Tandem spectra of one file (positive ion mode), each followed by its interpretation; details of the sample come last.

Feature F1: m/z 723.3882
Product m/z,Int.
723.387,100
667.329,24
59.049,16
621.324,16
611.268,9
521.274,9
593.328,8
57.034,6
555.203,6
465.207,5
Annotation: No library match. Formula: undetermined. By mass alone: 59.049 C3H7O+, 57.034 C3H5O+. Retention time: 9.4 min.

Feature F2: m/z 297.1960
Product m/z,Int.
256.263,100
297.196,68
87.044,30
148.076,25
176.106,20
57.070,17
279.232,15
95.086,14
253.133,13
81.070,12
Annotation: Best ion formula, uncertain: C19H25N2O+. The call may need more than this one scan. Retention time: 10.5 min.

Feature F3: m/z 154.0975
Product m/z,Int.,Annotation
112.018,100,
112.087,93,C5H10N3+ loss of C2H2O
114.091,71,C6H12NO+ loss of CN2
83.060,46,C4H7N2+ loss of C3H5NO
113.071,38,C5H9N2O+ loss of C2H3N
113.017,34,
111.092,33,C6H11N2+ loss of HNCO
136.087,31,C7H10N3+ loss of H2O
95.060,29,C5H7N2+ loss of C2H5NO
154.097,26,C7H12N3O+ precursor
Annotation: The ion is C7H12N3O+. Estimated probability 0.98. Retention time: 11.6 min.

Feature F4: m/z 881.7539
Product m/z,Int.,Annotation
881.755,100,C55H102NaO6+ precursor
577.518,10,
625.517,8,C39H70NaO4+
599.500,8,C37H68NaO4+
95.086,7,C7H11+
603.536,7,C39H71O4+
83.086,5,C6H11+
81.070,5,C6H9+
109.101,5,C8H13+
97.101,4,C7H13+
Annotation: Likely formula C55H102O6 ([M+Na]+, ion C55H102NaO6+). Likely class: Glycerolipids. Estimated probability 0.89. Retention time: 11.4 min.

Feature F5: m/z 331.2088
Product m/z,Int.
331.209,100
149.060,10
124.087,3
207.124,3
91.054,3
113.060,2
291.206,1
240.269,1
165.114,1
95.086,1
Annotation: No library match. Ranked ion formulas (unconfirmed): C13H27N6O4+ 0.20. By mass alone: 165.114 C8H13N4+, 124.087 C6H10N3+, 113.060 C6H9O2+, 95.086 C7H11+, 91.054 C7H7+. Possible markers: 91.054 (benzyl or tropylium). Retention time: 9.8 min.

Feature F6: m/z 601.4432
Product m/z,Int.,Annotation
601.446,100,C35H62NaO6+ precursor
345.203,79,C19H30NaO4+
317.172,60,C17H26NaO4+
319.188,26,C17H28NaO4+
318.176,14,
89.060,12,
261.148,12,C16H21O3+
57.070,10,C4H9+
346.210,9,
81.070,8,C6H9+
Annotation: Best ion formula, uncertain: C35H62NaO6+. Estimated probability 0.51. Retention time: 9.7 min.

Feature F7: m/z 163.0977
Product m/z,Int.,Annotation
163.098,100,C8H11N4+ precursor
105.034,74,
122.071,59,C6H8N3+ loss of C2H3N
123.079,27,C6H9N3+•
82.053,22,
81.045,19,C4H5N2+ loss of C4H6N2
140.082,15,
54.034,15,C3H4N+ loss of C5H7N3
136.087,12,C7H10N3+ loss of HCN
135.105,7,
Annotation: The ion is C8H11N4+. Estimated probability 1.00. Retention time: 9.5 min.

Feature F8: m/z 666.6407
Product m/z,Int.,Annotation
311.294,100,C20H39O2+
666.645,32,C42H84NO4+ precursor
312.298,13,
Annotation: Best ion formula, uncertain: C42H84NO4+. Estimated probability 0.64. Retention time: 11.7 min.
Structure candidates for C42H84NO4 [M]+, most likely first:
dimethylbis[2-(octadecanoyloxy)ethyl]azanium, CCCCCCCCCCCCCCCCCC(=O)OCC[N+](C)(C)CCOC(=O)CCCCCCCCCCCCCCCCC (30%)
none of these (70%)

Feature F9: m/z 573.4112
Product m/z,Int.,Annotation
317.172,100,C17H26NaO4+
573.412,59,C33H58NaO6+ precursor
318.175,10,
Annotation: Likely formula C33H58O6 ([M+Na]+, ion C33H58NaO6+). This scan alone may not settle the call. Estimated probability 0.89. Retention time: 9.6 min.

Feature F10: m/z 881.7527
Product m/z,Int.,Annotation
881.755,100,C55H102NaO6+ precursor
577.519,12,C37H69O4+
599.501,11,
625.517,9,C39H70NaO4+
95.086,7,C7H11+
81.070,7,C6H9+
603.537,6,
83.085,6,C6H11+
69.070,5,C5H9+
71.086,5,C5H11+
Annotation: Likely formula C55H102O6 ([M+Na]+, ion C55H102NaO6+). Likely class: Glycerolipids. Estimated probability 0.88. Retention time: 10.9 min.

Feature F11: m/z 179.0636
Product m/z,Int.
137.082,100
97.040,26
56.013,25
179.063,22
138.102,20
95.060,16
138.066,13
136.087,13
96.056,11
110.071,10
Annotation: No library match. Formula: undetermined. By mass alone: 95.060 C5H7N2+. Retention time: 11.9 min.

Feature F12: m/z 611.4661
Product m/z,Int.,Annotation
283.263,100,C18H35O2+
423.362,32,C30H47O+ loss of C9H16O4
284.266,24,
311.294,20,C20H39O2+
255.233,18,
57.070,12,C4H9+
81.070,10,C6H9+
95.086,10,C7H11+
71.086,8,C5H11+
109.101,7,C8H13+
Annotation: Best ion formula, uncertain: C39H63O5+. The call may need more than this one scan. Estimated probability 0.67. Retention time: 9.7 min.

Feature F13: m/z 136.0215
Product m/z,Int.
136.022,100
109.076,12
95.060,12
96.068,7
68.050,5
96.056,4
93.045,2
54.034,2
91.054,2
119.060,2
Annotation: Best ion formula, uncertain: C7H6NS+. The call may need more than this one scan. Retention time: 9.7 min.

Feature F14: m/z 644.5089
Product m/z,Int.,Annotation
467.373,100,C28H51O5+ loss of C8H19NO3
109.101,100,C8H13+
371.242,72,C20H35O6+
609.471,59,C36H65O7+ loss of H2O + NH3
313.274,59,C19H37O3+
229.143,57,C12H21O4+
173.117,56,C9H17O3+
57.070,51,C4H9+
71.086,48,C5H11+
95.086,43,C7H11+
Annotation: Best ion formula, uncertain: C36H70NO8+. Retention time: 9.6 min.

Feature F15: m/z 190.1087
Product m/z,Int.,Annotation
151.098,100,C7H11N4+ loss of C2HN
149.082,47,C7H9N4+ loss of C2H3N
110.071,41,C5H8N3+ loss of C4H4N2
111.079,35,
150.103,32,C8H12N3+ loss of CN2
109.076,27,C6H9N2+ loss of C3H3N3
152.082,20,
175.098,18,
124.087,17,C6H10N3+ loss of C3H2N2
175.148,15,
Annotation: Best ion formula, uncertain: C9H12N5+. Estimated probability 0.53. Retention time: 9.9 min.

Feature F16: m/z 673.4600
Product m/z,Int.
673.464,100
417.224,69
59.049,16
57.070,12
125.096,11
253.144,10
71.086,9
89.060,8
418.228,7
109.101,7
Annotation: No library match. Formula: undetermined. By mass alone: 109.101 C8H13+, 89.060 C4H9O2+, 71.086 C5H11+, 59.049 C3H7O+, 57.070 C4H9+. Retention time: 9.6 min.

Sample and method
Source given for the study: built environment
Mass spectrometer: Q Exactive
Study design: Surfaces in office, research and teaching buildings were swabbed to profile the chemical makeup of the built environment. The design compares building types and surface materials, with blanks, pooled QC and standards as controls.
Extract: 50% ethanol
Method: C18 positive ESI Q Exactive Plus
Dataset: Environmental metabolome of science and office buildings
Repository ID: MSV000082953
